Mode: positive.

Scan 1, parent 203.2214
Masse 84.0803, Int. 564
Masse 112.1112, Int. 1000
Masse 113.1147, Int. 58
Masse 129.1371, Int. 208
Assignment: [M+H]+ of C10H26N4, probably Spermine, NCCCNCCCCNCCCN. Much of the strong signal is not assigned to this ion. It comes off at 0.2 min.

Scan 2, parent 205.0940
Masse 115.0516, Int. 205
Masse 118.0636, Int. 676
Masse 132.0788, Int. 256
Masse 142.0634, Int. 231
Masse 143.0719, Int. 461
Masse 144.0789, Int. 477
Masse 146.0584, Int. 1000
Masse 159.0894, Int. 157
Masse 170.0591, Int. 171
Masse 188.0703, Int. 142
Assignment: Fragments with one fitting formula: 144.0789 C10H10N+, 142.0634 C10H8N+, 118.0636 C8H8N+. It comes off at 0.8 min.

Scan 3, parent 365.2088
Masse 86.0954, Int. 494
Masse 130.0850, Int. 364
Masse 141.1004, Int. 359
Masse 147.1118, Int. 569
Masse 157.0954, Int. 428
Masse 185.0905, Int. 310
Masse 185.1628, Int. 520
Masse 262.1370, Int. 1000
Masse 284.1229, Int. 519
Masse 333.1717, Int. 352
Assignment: Fragments with one fitting formula: 147.1118 C6H15N2O2+, 86.0954 C5H12N+. Possible markers: 86.0954 (leucine or isoleucine immonium). It comes off at 0.8 min.

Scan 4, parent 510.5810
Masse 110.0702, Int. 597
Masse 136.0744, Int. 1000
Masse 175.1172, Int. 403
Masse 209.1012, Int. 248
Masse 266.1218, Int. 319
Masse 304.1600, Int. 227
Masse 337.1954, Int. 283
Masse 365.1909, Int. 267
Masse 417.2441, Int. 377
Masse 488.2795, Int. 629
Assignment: Fragments with one fitting formula: 136.0744 C8H10NO+, 110.0702 C5H8N3+. Possible markers: 136.0744 (tyrosine immonium), 110.0702 (histidine immonium). It comes off at 2.7 min.

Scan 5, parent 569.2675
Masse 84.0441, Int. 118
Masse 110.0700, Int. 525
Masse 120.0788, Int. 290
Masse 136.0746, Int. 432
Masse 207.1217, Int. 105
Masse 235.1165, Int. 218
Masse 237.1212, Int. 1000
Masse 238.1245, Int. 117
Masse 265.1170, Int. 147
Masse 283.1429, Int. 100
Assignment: Fragments with one fitting formula: 136.0746 C8H10NO+, 110.0700 C5H8N3+, 84.0441 C4H6NO+. Possible markers: 136.0746 (tyrosine immonium), 110.0700 (histidine immonium). It comes off at 3.6 min.

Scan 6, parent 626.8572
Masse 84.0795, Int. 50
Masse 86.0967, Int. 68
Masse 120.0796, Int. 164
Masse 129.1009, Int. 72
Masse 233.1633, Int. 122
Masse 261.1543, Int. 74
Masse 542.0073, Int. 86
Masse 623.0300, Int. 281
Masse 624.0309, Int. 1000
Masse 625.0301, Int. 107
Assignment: Fragments with one fitting formula: 84.0795 C5H10N+. It comes off at 3.6 min.

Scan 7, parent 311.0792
Masse 92.0484, Int. 102 C6H6N+ (*c1ccc(N)cc1)
Masse 108.0437, Int. 364 C6H6NO+
Masse 154.0599, Int. 112 C6H8N3O2+ (*Nc1cc(OC)nc(OC)n1)
Masse 155.0657, Int. 101
Masse 156.0089, Int. 292 C4H4N4OS+•
Masse 156.0749, Int. 1000 C6H10N3O2+ (*Nc1cc(OC)nc(OC)n1)
Masse 173.0584, Int. 69
Masse 218.0211, Int. 67 C6H8N3O4S+ (*S(=O)(=O)Nc1cc(OC)nc(OC)n1)
Masse 245.1028, Int. 102
Masse 311.0786, Int. 115 precursor
Assignment: [M+H]+ of C12H14N4O4S, probably Sulfadimethoxine, COc1cc(NS(=O)(=O)c2ccc(N)cc2)nc(OC)n1. Class: Benzene and substituted derivatives. Confidence 0.79. It comes off at 3.8 min.
Ranked candidates for C12H14N4O4S [M+H]+: Sulfadimethoxine, COc1cc(NS(=O)(=O)c2ccc(N)cc2)nc(OC)n1: 0.79; sulphamoprine, COc1cc(OC)nc(NS(=O)(=O)c2ccc(N)cc2)n1: 0.09; Sulfadoxine, COc1ncnc(NS(=O)(=O)c2ccc(N)cc2)c1OC: 0.05; something else: 0.07

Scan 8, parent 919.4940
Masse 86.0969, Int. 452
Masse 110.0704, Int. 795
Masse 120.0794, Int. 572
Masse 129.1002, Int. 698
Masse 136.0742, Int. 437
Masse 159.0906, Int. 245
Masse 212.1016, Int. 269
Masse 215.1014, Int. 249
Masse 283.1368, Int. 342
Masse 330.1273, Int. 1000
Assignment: Fragments with one fitting formula: 159.0906 C10H11N2+, 110.0704 C5H8N3+. Possible markers: 159.0906 (tryptophan immonium), 110.0704 (histidine immonium). It comes off at 5.1 min.

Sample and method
Organism: Homo sapiens
Instrument: impact
Clinical group: inflammatory bowel disease
Material: intestinal biopsy
